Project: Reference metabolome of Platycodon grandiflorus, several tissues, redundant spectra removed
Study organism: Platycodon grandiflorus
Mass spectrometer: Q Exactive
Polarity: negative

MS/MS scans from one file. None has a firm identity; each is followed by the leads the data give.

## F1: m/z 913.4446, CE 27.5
# above 40% of base peak
71.0139 [C3H3O2-] 73.0295 [C3H5O2-] 101.0245 [C4H5O3-] 163.0615 [C6H11O5-] 501.3231 [C30H45O6-] 519.3336 [C30H47O7-] 561.3437 [C32H49O8-] 707.4039 [C38H59O12-]
# 10-40%
87.0088 [C3H3O3-] 205.0721 [C8H13O6-]
ID: Ion C45H69O19-, likely [M-H]- of C45H70O19; structure open.

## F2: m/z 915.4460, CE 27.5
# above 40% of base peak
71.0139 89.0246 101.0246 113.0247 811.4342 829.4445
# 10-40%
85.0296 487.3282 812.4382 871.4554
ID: Fragments with one fitting formula: 113.0247 C5H5O3-, 101.0246 C4H5O3-, 89.0246 C3H5O3-, 85.0296 C4H5O2-, 71.0139 C3H3O2-.

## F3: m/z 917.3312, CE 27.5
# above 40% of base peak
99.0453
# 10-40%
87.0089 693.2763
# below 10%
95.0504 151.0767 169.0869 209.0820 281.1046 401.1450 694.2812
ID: Fragments with one fitting formula: 99.0453 C5H7O2-, 95.0504 C6H7O-, 87.0089 C3H3O3-.

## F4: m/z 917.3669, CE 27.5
# above 40% of base peak
399.1663 [C19H27O9-]
# 10-40%
71.0139 [C3H3O2-] 73.0295 [C3H5O2-] 89.0246 [C3H5O3-] 101.0246 [C4H5O3-] 113.0247 [C5H5O3-] 339.1454 [C17H23O7-] 357.1558 [C17H25O8-] 400.1693
# below 10%
85.0297 [C4H5O2-]
ID: Tentative composition C42H61O22-.

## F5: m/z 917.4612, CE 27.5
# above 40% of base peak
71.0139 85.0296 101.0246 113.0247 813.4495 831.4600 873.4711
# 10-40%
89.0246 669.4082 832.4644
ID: Precursor loses CO2 to 873.4711. Fragments with one fitting formula: 113.0247 C5H5O3-, 101.0246 C4H5O3-, 89.0246 C3H5O3-, 85.0296 C4H5O2-, 71.0139 C3H3O2-.

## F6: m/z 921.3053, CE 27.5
# above 40% of base peak
285.0407 [C15H9O6-] 447.0938 [C21H19O11-]
# 10-40%
284.0330 [C15H8O6-•] 448.0974
# below 10%
133.0296 151.0038 256.0378 286.0441
ID: Tentative composition C43H53O22-.

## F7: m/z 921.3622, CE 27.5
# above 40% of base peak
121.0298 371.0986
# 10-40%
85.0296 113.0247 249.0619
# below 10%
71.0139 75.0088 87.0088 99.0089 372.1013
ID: Fragments with one fitting formula: 113.0247 C5H5O3-, 99.0089 C4H3O3-, 85.0296 C4H5O2-, 75.0088 C2H3O3-, 71.0139 C3H3O2-.

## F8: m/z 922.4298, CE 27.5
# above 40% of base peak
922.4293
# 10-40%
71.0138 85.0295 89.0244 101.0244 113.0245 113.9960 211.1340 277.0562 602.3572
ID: Fragments with one fitting formula: 113.0245 C5H5O3-, 101.0244 C4H5O3-, 89.0244 C3H5O3-, 85.0295 C4H5O2-, 71.0138 C3H3O2-.
